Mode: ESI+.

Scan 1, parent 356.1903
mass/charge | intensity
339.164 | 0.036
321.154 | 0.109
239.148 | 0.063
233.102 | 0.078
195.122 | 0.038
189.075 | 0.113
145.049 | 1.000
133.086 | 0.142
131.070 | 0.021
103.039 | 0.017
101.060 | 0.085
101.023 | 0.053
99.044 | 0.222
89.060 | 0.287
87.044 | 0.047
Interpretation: Neutral losses: H2O + NH3 to 321.154. Fragments with one fitting formula: 145.049 C6H9O4+, 133.086 C6H13O3+, 101.060 C5H9O2+, 101.023 C4H5O3+, 99.044 C5H7O2+, 89.060 C4H9O2+. Formula: undetermined. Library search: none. It comes off at 2.4 min.

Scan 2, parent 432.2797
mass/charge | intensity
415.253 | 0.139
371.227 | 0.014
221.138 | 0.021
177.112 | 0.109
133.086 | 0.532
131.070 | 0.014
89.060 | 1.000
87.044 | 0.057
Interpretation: Likely Nonaethylene glycol, OCCOCCOCCOCCOCCOCCOCCOCCOCCO (C18H38O10, [M+NH4]+). Likely class: Organooxygen compounds. (p = 0.88). It comes off at 2.6 min.
Annotated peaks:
- 415.253 C18H39O10+ (NH3 lost)
- 177.112 C8H17O4+ (piece *CCOCCOCCOCCO)
- 133.086 C6H13O3+ (piece *CCOCCOCCO)
- 89.060 C4H9O2+ (piece *CCOCCO)
- 87.044 C4H7O2+
Structure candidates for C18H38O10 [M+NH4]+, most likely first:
- Nonaethylene glycol, OCCOCCOCCOCCOCCOCCOCCOCCOCCO (88%)
- something else (12%)

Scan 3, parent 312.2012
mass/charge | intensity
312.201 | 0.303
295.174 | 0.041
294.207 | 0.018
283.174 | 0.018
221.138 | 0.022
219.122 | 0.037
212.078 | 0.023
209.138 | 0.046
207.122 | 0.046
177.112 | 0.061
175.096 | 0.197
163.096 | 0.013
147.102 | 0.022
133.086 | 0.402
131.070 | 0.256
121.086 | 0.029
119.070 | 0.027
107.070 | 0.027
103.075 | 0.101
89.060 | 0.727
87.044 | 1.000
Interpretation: Ion C13H30NO7+, likely [M+NH4]+ of C13H26O7; structure open. (p = 0.80). It comes off at 2.5 min.
Annotated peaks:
- 312.201 C13H30NO7+ precursor
- 295.174 C13H27O7+ (NH3 lost)
- 209.138 C9H21O5+ (C4H9NO2 lost)
- 207.122 C9H19O5+ (C4H11NO2 lost)
- 177.112 C8H17O4+ (C5H13NO3 lost)
- 133.086 C6H13O3+ (C7H17NO4 lost)
- 131.070 C6H11O3+ (C7H19NO4 lost)
- 103.075 C5H11O2+
- 89.060 C4H9O2+
- 87.044 C4H7O2+
Structure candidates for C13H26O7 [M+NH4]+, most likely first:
- COCCOCCOCCOCCOCCC(=O)OC (29%)
- OCCOCCOCCOCCOCCOCC1CO1 (4%)
- COCCOCCOCCOCCOCCOCC=O (4%)
- something else (63%)

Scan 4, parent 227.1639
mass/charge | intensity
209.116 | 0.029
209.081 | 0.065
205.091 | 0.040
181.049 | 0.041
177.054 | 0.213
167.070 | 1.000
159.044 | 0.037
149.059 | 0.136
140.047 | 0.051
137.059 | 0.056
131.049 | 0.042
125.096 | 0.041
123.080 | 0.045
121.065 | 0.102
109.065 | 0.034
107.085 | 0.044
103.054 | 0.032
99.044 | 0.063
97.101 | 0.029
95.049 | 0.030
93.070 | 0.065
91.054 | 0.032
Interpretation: Ion formula C13H23O3+; adduct and structure open. A better scan would help confirm this. Some main peaks are unassigned, so the spectrum may be mixed. It comes off at 2.6 min.

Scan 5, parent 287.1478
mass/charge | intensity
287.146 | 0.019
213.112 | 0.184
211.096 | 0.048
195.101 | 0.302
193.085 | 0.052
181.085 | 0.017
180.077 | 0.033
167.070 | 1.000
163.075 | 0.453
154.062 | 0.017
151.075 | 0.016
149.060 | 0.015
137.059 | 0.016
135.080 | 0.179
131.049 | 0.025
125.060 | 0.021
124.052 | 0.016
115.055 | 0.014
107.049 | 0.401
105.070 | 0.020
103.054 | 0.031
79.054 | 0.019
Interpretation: Tentatively COc1cc(CCCO)cc(OC)c1OC(CO)CO (C14H22O6, [M+H]+). Likely class: Benzene and substituted derivatives. (p = 0.68). It comes off at 2.4 min.
Annotated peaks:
- 287.146 C14H23O6+ precursor
- 213.112 C11H17O4+ (C3H6O2 lost)
- 211.096 C11H15O4+ (C3H8O2 lost)
- 195.101 C11H15O3+ (C3H8O3 lost)
- 193.085 C11H13O3+ (C3H10O3 lost)
- 167.070 C9H11O3+ (C5H12O3 lost)
- 135.080 C9H11O+ (C5H12O5 lost)
- 107.049 C7H7O+ (C7H16O5 lost)
Structure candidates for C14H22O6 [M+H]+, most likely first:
- COc1cc(CCCO)cc(OC)c1OC(CO)CO (68%)
- something else (32%)

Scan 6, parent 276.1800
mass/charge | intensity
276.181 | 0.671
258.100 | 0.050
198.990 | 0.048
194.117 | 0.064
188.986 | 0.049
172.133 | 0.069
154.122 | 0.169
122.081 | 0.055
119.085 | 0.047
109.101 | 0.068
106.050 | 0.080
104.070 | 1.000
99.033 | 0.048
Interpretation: Tentative composition C13H26NO5+. (p = 0.80). It comes off at 2.5 min.
Annotated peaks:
- 276.181 C13H26NO5+ precursor
- 194.117 C11H16NO2+ (C2H10O3 lost)
- 172.133 C9H18NO2+ (C4H8O3 lost)
- 154.122 C9H16NO+ (C4H10O4 lost)
- 122.081 C4H12NO3+ (C9H14O2 lost)
- 119.085 C9H11+ (C4H15NO5 lost)
- 109.101 C8H13+ (C5H13NO5 lost)
- 106.050 C3H8NO3+ (C10H18O2 lost)
- 104.070 C4H10NO2+ (C9H16O3 lost)

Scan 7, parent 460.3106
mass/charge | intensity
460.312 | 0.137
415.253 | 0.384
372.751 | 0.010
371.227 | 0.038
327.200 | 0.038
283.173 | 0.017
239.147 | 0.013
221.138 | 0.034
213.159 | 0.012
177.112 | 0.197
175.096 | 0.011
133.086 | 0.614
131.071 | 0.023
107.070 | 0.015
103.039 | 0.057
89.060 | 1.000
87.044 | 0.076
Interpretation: Tentatively PEG-10EO, CCOCCOCCOCCOCCOCCOCCOCCOCCOCCO (C20H42O10, [M+NH4]+). Likely class: Organooxygen compounds. (p = 0.55). It comes off at 2.6 min.
Annotated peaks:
- 460.312 C20H46NO10+ precursor
- 415.253 C18H39O10+ (C2H7N lost)
- 177.112 C8H17O4+
- 133.086 C6H13O3+
- 103.039 C4H7O3+
- 89.060 C4H9O2+
- 87.044 C4H7O2+
Structure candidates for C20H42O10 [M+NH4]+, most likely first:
- PEG-10EO, CCOCCOCCOCCOCCOCCOCCOCCOCCOCCO (55%)
- something else (45%)

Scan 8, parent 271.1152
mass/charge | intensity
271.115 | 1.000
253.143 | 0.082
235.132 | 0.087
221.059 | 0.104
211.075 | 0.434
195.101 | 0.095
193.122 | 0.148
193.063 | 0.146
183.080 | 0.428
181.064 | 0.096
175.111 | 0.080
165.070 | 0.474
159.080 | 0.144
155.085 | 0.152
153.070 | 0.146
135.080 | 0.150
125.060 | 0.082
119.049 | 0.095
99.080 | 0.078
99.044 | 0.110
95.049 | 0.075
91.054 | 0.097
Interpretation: Tentative composition C11H20NaO6+. This ion alone may not settle the call. Some main peaks are unassigned, so the spectrum may be mixed. It comes off at 2.6 min.

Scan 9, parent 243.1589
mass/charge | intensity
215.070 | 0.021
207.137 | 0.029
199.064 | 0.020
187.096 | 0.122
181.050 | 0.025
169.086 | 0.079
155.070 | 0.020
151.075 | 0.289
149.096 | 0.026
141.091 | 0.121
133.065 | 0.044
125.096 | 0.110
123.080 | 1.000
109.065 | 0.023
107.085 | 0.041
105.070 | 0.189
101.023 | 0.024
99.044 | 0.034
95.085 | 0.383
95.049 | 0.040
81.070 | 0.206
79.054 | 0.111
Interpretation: Ion C13H23O4+, likely [M+H]+ of C13H22O4; structure open. (p = 0.89). It comes off at 2.4 min.
Annotated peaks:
- 187.096 C9H15O4+ (C4H8 lost)
- 169.086 C9H13O3+ (C4H10O lost)
- 141.091 C8H13O2+ (C5H10O2 lost)
- 133.065 C9H9O+ (C4H14O3 lost)
- 125.096 C8H13O+ (C5H10O3 lost)
- 123.080 C8H11O+ (C5H12O3 lost)
- 107.085 C8H11+ (C5H12O4 lost)
- 105.070 C8H9+ (C5H14O4 lost)
- 95.085 C7H11+ (C6H12O4 lost)
- 81.070 C6H9+ (C7H14O4 lost)
- 79.054 C6H7+ (C7H16O4 lost)

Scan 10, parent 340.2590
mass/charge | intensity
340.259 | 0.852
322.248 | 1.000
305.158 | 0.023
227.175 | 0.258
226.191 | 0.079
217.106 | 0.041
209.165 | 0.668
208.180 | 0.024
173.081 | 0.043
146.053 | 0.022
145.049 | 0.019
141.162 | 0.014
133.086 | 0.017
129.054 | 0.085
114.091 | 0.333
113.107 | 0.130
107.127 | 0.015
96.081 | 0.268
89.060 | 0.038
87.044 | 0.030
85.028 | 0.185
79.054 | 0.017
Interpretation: Likely O=C1CCCCCNC(=O)CCCCCNC(=O)CCCCCN1 (C18H33N3O3, [M+H]+). Likely class: Lactams. (p = 0.74). It comes off at 2.4 min.
Annotated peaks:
- 340.259 C18H34N3O3+ precursor
- 322.248 C18H32N3O2+ (H2O lost)
- 227.175 C12H23N2O2+ (C6H11NO lost)
- 226.191 C12H24N3O+ (C6H10O2 lost)
- 209.165 C12H21N2O+ (C6H13NO2 lost)
- 129.054 C6H9O3+
- 114.091 C6H12NO+
- 113.107 C6H13N2+
- 96.081 C6H10N+
- 85.028 C4H5O2+
Structure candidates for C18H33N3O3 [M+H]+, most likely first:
- O=C1CCCCCNC(=O)CCCCCNC(=O)CCCCCN1 (74%)
- something else (26%)

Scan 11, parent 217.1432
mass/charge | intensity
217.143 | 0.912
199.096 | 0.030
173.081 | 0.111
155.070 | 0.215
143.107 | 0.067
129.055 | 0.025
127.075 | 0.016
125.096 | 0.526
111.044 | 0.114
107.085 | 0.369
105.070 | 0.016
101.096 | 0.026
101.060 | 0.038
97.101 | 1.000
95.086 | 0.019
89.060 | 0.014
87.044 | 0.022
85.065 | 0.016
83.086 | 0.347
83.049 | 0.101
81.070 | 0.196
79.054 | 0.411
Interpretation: A weak lead: MG 8:0;O, C11H22O5, [M+H-H2O]+. (p = 0.76). It comes off at 2.7 min.
Annotated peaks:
- 217.143 C11H21O4+ precursor
- 173.081 C8H13O4+ (C3H8 lost)
- 155.070 C8H11O3+ (C3H10O lost)
- 143.107 C8H15O2+ (C3H6O2 lost)
- 125.096 C8H13O+ (C3H8O3 lost)
- 111.044 C6H7O2+ (C5H14O2 lost)
- 107.085 C8H11+ (C3H10O4 lost)
- 97.101 C7H13+ (C4H8O4 lost)
- 83.086 C6H11+ (C5H10O4 lost)
- 83.049 C5H7O+ (C6H14O3 lost)
- 81.070 C6H9+ (C5H12O4 lost)
- 79.054 C6H7+ (C5H14O4 lost)

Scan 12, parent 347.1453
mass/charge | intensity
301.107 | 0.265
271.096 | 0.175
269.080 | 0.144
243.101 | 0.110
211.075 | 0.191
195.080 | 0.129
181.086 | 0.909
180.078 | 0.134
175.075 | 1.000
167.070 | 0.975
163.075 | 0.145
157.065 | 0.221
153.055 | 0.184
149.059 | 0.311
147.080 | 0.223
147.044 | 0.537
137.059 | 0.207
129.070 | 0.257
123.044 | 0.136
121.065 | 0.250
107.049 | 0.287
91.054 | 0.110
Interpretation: Fragments with one fitting formula: 153.055 C8H9O3+, 129.070 C10H9+, 123.044 C7H7O2+, 121.065 C8H9O+, 107.049 C7H7O+, 91.054 C7H7+. Candidate ion formulas, none certain: C14H23N2O8+, score 0.39; C17H24NaO6+, score 0.13. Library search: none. It comes off at 2.5 min.

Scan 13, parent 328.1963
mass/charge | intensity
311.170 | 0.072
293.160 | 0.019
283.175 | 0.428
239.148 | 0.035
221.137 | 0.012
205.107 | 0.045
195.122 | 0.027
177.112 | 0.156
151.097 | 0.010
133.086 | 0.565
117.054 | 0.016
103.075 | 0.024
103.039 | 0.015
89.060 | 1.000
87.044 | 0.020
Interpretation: Likely O=COCCOCCOCCOCCOCCOCCO (C13H26O8, [M+NH4]+). Likely class: Carboxylic acids and derivatives. (p = 0.73). It comes off at 2.4 min.
Annotated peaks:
- 311.170 C13H27O8+ (NH3 lost)
- 283.175 C12H27O7+ (CH3NO lost)
- 177.112 C8H17O4+ (piece *CCOCCOCCOCCO)
- 133.086 C6H13O3+ (piece *CCOCCOCCO)
- 89.060 C4H9O2+ (piece *CCOCCO)
Structure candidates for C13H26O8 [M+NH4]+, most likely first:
- O=COCCOCCOCCOCCOCCOCCO (73%)
- something else (27%)

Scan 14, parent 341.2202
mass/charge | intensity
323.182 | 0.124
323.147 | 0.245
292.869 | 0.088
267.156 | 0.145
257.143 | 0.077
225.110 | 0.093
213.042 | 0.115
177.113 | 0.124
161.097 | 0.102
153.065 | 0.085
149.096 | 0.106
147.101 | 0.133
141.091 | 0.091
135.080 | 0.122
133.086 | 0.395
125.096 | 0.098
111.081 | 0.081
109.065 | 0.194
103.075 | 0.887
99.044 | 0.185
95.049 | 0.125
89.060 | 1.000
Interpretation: Fragments with one fitting formula: 149.096 C10H13O+, 141.091 C8H13O2+, 135.080 C9H11O+, 133.086 C6H13O3+, 125.096 C8H13O+, 111.081 C7H11O+, 109.065 C7H9O+, 103.075 C5H11O2+, 99.044 C5H7O2+, 95.049 C6H7O+, 89.060 C4H9O2+. Formula: undetermined. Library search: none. It comes off at 2.6 min.

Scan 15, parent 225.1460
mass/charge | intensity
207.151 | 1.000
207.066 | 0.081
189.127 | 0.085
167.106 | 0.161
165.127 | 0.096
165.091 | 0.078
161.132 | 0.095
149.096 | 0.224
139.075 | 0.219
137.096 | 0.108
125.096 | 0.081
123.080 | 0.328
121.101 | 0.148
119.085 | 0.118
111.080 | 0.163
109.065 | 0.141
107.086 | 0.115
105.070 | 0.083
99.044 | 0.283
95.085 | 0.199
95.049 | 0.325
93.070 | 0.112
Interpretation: Fragments with one fitting formula: 149.096 C10H13O+. Formula: undetermined. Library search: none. It comes off at 2.4 min.

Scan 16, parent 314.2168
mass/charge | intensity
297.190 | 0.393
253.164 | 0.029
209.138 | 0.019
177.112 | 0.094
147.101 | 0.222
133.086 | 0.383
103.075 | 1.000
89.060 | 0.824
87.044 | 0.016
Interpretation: Likely hexaethylene glycol monomethyl ether, COCCOCCOCCOCCOCCOCCO (C13H28O7, [M+NH4]+). Likely class: Organooxygen compounds. (p = 0.80). It comes off at 2.4 min.
Annotated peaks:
- 297.190 C13H29O7+ (NH3 lost)
- 147.101 C7H15O3+ (piece *CCOCCOCCOC)
- 133.086 C6H13O3+ (C7H19NO4 lost)
- 103.075 C5H11O2+ (piece *CCOCCOC)
- 89.060 C4H9O2+
Structure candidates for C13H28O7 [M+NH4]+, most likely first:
- hexaethylene glycol monomethyl ether, COCCOCCOCCOCCOCCOCCO (80%)
- something else (20%)

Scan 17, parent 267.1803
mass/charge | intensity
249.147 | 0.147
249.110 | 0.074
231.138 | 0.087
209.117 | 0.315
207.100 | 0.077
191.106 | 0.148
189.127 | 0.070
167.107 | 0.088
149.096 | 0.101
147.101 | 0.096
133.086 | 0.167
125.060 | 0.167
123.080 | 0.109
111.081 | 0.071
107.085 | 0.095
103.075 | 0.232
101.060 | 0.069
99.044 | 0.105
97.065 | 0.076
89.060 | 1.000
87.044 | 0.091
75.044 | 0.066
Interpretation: Ion C12H27O6+, likely [M+H]+ of C12H26O6; structure open. (p = 0.87). It comes off at 2.4 min.
Annotated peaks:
- 167.107 C10H15O2+ (C2H12O4 lost)
- 149.096 C10H13O+ (C2H14O5 lost)
- 147.101 C7H15O3+ (C5H12O3 lost)
- 133.086 C6H13O3+ (C6H14O3 lost)
- 125.060 C7H9O2+ (C5H18O4 lost)
- 123.080 C8H11O+ (C4H16O5 lost)
- 111.081 C7H11O+ (C5H16O5 lost)
- 107.085 C8H11+ (C4H16O6 lost)
- 103.075 C5H11O2+ (C7H16O4 lost)
- 101.060 C5H9O2+ (C7H18O4 lost)
- 99.044 C5H7O2+ (C7H20O4 lost)
- 97.065 C6H9O+ (C6H18O5 lost)
- 89.060 C4H9O2+ (C8H18O4 lost)
- 87.044 C4H7O2+ (C8H20O4 lost)
- 75.044 C3H7O2+ (C9H20O4 lost)

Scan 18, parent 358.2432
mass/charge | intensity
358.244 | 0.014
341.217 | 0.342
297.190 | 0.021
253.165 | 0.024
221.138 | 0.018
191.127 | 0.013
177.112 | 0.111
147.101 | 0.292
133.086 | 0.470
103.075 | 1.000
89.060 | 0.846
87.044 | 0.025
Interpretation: Likely COCCOCCOCCOCCOCCOCCOCCO (C15H32O8, [M+NH4]+). Likely class: Organooxygen compounds. (p = 0.76). It comes off at 2.6 min.
Annotated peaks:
- 358.244 C15H36NO8+ precursor
- 341.217 C15H33O8+ (NH3 lost)
- 177.112 C8H17O4+ (C7H19NO4 lost)
- 147.101 C7H15O3+ (piece *CCOCCOCCOC)
- 133.086 C6H13O3+
- 103.075 C5H11O2+ (piece *CCOCCOC)
- 89.060 C4H9O2+
Structure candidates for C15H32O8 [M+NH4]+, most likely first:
- COCCOCCOCCOCCOCCOCCOCCO (76%)
- something else (24%)

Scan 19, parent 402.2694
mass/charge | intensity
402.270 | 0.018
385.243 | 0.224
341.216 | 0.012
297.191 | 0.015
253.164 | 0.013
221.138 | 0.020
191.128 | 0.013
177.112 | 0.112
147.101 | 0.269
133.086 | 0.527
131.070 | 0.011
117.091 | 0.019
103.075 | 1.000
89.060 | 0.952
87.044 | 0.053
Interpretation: Likely COCCOCCOCCOCCOCCOCCOCCOCCO (C17H36O9, [M+NH4]+). Likely class: Organooxygen compounds. (p = 0.77). It comes off at 2.7 min.
Annotated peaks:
- 402.270 C17H40NO9+ precursor
- 385.243 C17H37O9+ (NH3 lost)
- 177.112 C8H17O4+
- 147.101 C7H15O3+ (piece *CCOCCOCCOC)
- 133.086 C6H13O3+
- 103.075 C5H11O2+ (piece *CCOCCOC)
- 89.060 C4H9O2+
- 87.044 C4H7O2+
Structure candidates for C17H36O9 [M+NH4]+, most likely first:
- COCCOCCOCCOCCOCCOCCOCCOCCO (77%)
- something else (23%)

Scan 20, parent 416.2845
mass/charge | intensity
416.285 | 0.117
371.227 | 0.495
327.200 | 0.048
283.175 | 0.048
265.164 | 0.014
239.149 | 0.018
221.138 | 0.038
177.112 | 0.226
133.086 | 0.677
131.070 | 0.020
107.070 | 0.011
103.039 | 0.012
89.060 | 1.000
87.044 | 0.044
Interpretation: Ion C18H42NO9+, likely [M+NH4]+ of C18H38O9; structure open. Likely class: Organooxygen compounds. (p = 0.84). It comes off at 2.4 min.
Annotated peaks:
- 416.285 C18H42NO9+ precursor
- 371.227 C16H35O9+ (C2H7N lost)
- 327.200 C14H31O8+ (C4H11NO lost)
- 283.175 C12H27O7+ (C6H15NO2 lost)
- 177.112 C8H17O4+
- 133.086 C6H13O3+
- 89.060 C4H9O2+
- 87.044 C4H7O2+
Structure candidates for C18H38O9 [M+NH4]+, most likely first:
- 3,6,9,12,15,18,21,24-octaoxahexacosan-1-ol, CCOCCOCCOCCOCCOCCOCCOCCOCCO (41%)
- something else (59%)

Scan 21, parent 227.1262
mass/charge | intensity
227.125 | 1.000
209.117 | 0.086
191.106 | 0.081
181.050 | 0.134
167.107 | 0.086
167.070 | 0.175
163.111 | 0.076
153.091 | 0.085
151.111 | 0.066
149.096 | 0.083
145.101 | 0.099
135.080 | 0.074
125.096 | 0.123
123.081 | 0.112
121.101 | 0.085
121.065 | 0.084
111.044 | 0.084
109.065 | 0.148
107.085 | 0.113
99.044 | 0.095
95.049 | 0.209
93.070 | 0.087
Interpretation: Tentative composition C10H20NaO4+. This spectrum alone may not be enough to confirm it. (p = 0.76). It comes off at 2.7 min.
Annotated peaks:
- 227.125 C10H20NaO4+ precursor
- 167.107 C10H15O2+ (H5NaO2 lost)
- 153.091 C9H13O2+ (CH7NaO2 lost)
- 151.111 C10H15O+ (H5NaO3 lost)
- 149.096 C10H13O+ (H7NaO3 lost)
- 135.080 C9H11O+ (CH9NaO3 lost)
- 125.096 C8H13O+ (C2H7NaO3 lost)
- 123.081 C8H11O+ (C2H9NaO3 lost)
- 121.101 C9H13+ (CH7NaO4 lost)
- 121.065 C8H9O+ (C2H11NaO3 lost)
- 111.044 C6H7O2+ (C4H13NaO2 lost)
- 109.065 C7H9O+ (C3H11NaO3 lost)
- 107.085 C8H11+ (C2H9NaO4 lost)
- 99.044 C5H7O2+ (C5H13NaO2 lost)
- 95.049 C6H7O+ (C4H13NaO3 lost)
- 93.070 C7H9+ (C3H11NaO4 lost)

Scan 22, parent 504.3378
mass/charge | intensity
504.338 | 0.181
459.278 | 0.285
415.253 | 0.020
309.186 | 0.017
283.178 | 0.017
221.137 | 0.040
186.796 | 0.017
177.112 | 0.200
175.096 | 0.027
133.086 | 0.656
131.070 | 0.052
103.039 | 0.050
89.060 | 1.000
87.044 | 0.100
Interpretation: Tentatively CCOCCOCCOCCOCCOCCOCCOCCOCCOCCOCCO (C22H46O11, [M+NH4]+). Likely class: Organooxygen compounds. (p = 0.64). It comes off at 2.7 min.
Annotated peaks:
- 504.338 C22H50NO11+ precursor
- 459.278 C20H43O11+ (C2H7N lost)
- 221.137 C10H21O5+
- 177.112 C8H17O4+
- 133.086 C6H13O3+
- 131.070 C6H11O3+
- 103.039 C4H7O3+
- 89.060 C4H9O2+
- 87.044 C4H7O2+
Structure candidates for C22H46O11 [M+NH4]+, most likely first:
- CCOCCOCCOCCOCCOCCOCCOCCOCCOCCOCCO (64%)
- OCCOCCOCCOCCOCCCCOCCOCCOCCOCCOCCO (3%)
- something else (33%)

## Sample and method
Organism listed for the study: Homo sapiens
MS platform: Q Exactive
Study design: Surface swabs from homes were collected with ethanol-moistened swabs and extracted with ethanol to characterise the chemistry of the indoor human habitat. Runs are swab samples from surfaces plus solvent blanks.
Extract: ethanol
Setting: house
Material: surface swab
Project: Homechem LCMS data
Keywords: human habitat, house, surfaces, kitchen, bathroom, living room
